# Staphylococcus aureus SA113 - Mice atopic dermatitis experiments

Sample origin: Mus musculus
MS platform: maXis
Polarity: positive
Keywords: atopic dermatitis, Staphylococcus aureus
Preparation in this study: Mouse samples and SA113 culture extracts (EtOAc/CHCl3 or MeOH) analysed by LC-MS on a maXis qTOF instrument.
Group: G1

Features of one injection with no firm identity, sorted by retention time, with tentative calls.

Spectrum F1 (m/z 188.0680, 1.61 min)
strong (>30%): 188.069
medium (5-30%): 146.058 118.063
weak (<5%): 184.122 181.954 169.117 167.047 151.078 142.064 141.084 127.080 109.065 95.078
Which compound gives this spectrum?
Composition C11H10NO2+; not identified further.

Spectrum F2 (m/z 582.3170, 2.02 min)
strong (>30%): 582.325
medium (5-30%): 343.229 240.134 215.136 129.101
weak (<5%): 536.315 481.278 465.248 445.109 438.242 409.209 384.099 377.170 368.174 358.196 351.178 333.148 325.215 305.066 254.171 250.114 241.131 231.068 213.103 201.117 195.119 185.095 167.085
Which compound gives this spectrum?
Losses from the precursor: CH2O2 to 536.315. Formula candidates: C29H48N3O7S+ 0.16.

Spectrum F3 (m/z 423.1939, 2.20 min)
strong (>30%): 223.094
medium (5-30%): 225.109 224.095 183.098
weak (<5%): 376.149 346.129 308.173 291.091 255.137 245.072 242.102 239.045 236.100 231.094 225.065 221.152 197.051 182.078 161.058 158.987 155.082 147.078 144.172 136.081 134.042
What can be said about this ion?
Tentative composition C20H32NaO8+.
Peak formulas, by exact mass: m/z 183.098 C8H16NaO3+; m/z 223.094 C10H16NaO4+; m/z 225.109 C10H18NaO4+

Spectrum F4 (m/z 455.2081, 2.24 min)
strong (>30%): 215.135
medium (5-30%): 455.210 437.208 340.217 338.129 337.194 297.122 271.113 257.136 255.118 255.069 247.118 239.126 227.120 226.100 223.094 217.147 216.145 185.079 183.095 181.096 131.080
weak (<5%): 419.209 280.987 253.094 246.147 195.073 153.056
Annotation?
Tentative composition C20H31N4O8+. This scan alone may not settle the call. Much of the strong signal is not assigned to this ion.

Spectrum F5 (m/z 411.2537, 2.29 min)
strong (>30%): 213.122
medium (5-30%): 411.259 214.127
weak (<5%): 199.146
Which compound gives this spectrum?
Likely CC(C)C(N)C(=O)NC(C(=O)N1CCCC1C(=O)N1CCCC1C(=O)O)C(C)C or a close isomer (C20H34N4O5, [M+H]+).
Peak formulas, by exact mass: m/z 213.122 C10H17N2O3+; m/z 411.259 precursor
Ranked candidates for C20H34N4O5 [M+H]+: CC(C)C(N)C(=O)NC(C(=O)N1CCCC1C(=O)N1CCCC1C(=O)O)C(C)C (77%); not listed (23%)

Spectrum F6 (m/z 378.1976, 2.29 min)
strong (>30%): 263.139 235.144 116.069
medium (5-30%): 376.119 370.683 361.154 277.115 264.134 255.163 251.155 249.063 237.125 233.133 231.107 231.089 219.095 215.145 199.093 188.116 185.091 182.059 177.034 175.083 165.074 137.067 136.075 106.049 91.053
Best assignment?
By mass alone: 116.069 C5H10NO2+, 106.049 C3H8NO3+.

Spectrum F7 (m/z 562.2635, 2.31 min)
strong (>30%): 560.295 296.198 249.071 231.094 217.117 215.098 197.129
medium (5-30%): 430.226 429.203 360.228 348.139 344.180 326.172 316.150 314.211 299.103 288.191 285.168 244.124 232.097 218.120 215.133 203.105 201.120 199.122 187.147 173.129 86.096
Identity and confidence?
Losses from the precursor: C5H8O4 to 430.226. By mass alone: 86.096 C5H12N+.

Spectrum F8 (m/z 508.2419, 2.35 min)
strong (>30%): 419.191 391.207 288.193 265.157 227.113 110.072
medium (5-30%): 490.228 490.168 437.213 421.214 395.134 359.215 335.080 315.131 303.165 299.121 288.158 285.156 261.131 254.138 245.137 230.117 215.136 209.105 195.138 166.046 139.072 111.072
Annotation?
Formula candidates: C25H38N3O6S+ 0.09.

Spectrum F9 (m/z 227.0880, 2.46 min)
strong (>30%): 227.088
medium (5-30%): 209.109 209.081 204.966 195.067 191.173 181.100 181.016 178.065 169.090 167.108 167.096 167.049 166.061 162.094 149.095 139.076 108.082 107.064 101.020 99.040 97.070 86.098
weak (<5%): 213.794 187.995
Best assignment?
Losses from the precursor: H2O to 209.081. By mass alone: 108.082 C7H10N+, 86.098 C5H12N+. Possible markers: 86.098 (leucine or isoleucine immonium).

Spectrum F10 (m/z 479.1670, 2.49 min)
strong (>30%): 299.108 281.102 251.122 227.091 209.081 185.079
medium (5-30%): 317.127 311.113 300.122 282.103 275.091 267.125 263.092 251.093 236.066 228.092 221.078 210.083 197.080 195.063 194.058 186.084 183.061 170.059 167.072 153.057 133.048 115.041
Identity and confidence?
Likely Kelampayoside A, COc1cc(OC2OC(COC3OCC(O)(CO)C3O)C(O)C(O)C2O)cc(OC)c1OC or a close isomer (C20H30O13, [M+H]+).
Peak formulas, by exact mass: m/z 167.072 C9H11O3+; m/z 185.079 C9H13O4+; m/z 197.080 C10H13O4+; m/z 209.081 C11H13O4+; m/z 227.091 C11H15O5+; m/z 251.093 C13H15O5+; m/z 263.092 C14H15O5+; m/z 267.125 C14H19O5+; m/z 281.102 C14H17O6+; m/z 311.113 C15H19O7+; m/z 317.127 C14H21O8+
Ranked candidates for C20H30O13 [M+H]+: Kelampayoside A, COc1cc(OC2OC(COC3OCC(O)(CO)C3O)C(O)C(O)C2O)cc(OC)c1OC (24%); COc1cc(OC2OC(COC3OCC(O)C(O)C3O)C(O)C(O)C2O)cc(OC)c1OC (3%); not listed (73%)

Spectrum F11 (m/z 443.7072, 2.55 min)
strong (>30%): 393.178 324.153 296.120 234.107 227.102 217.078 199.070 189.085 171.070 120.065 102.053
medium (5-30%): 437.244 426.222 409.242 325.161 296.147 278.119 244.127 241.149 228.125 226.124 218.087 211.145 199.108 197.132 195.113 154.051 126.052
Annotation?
By mass alone: 120.065 C4H10NO3+.

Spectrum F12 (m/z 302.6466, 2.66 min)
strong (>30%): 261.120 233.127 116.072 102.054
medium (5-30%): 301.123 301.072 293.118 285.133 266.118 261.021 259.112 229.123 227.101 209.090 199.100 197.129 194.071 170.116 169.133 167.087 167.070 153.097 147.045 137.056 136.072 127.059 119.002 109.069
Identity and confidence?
By mass alone: 102.054 C4H8NO2+.

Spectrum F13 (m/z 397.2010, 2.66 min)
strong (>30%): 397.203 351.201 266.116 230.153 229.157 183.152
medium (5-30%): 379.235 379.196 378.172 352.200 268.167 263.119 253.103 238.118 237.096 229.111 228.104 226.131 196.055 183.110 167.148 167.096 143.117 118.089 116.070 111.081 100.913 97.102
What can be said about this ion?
Losses from the precursor: H2O to 379.196, CH2O2 to 351.201. By mass alone: 116.070 C5H10NO2+, 97.102 C7H13+.

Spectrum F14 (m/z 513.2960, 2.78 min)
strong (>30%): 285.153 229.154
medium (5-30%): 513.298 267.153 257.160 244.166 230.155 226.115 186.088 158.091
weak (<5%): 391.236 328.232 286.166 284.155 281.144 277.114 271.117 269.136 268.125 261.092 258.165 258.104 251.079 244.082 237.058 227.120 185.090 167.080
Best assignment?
Tentative composition C23H41N6O7+.
Peak formulas, by exact mass: m/z 186.088 C7H12N3O3+; m/z 226.115 C5H16N5O5+; m/z 244.166 C11H22N3O3+; m/z 257.160 C11H21N4O3+; m/z 268.125 C7H18N5O6+; m/z 285.153 C7H21N6O6+; m/z 286.166 C14H24NO5+

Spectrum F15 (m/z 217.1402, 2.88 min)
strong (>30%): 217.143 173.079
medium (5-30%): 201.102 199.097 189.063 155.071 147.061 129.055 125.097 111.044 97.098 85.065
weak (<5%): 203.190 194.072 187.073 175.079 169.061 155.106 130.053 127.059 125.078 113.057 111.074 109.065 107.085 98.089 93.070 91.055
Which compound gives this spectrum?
Tentative composition C11H21O4+. This spectrum alone may not be enough to confirm it.

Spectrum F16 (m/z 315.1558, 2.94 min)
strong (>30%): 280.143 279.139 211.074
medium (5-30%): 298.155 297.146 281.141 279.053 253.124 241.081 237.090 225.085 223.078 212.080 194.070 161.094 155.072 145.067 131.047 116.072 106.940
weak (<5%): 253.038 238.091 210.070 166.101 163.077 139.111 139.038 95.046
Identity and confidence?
Losses from the precursor: H2O to 297.146, 2 H2O to 279.139. By mass alone: 116.072 C5H10NO2+.

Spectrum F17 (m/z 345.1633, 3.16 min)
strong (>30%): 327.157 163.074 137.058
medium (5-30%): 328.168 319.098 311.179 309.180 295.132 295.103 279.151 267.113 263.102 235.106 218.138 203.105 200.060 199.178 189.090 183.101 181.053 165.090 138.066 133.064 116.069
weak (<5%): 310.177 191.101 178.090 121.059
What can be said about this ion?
Losses from the precursor: H2O to 327.157.

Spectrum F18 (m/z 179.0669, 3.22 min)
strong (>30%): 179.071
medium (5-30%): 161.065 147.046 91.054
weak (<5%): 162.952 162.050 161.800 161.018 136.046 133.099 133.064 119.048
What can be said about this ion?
Losses from the precursor: CH2O2 to 133.064, C2H4O2 to 119.048.

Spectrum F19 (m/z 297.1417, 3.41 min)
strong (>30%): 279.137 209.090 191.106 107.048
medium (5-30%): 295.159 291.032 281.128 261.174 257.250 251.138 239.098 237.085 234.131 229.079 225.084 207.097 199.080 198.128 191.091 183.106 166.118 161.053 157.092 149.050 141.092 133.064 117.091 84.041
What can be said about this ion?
Losses from the precursor: CH2O2 to 251.138. Formula candidates: C14H21N2O5+ 0.56. If right, neutral C14H20N2O5, [M+H]+. Assuming C14H21N2O5+: peaks explained: 279.137 C14H19N2O4+, 251.138 C13H19N2O3+, 237.085 C11H13N2O4+, 207.097 C7H15N2O5+, 191.106 C12H15O2+, 191.091 C8H15O5+, 141.092 C8H13O2+, 133.064 C9H9O+, 117.091 C6H13O2+, 107.048 C7H7O+.
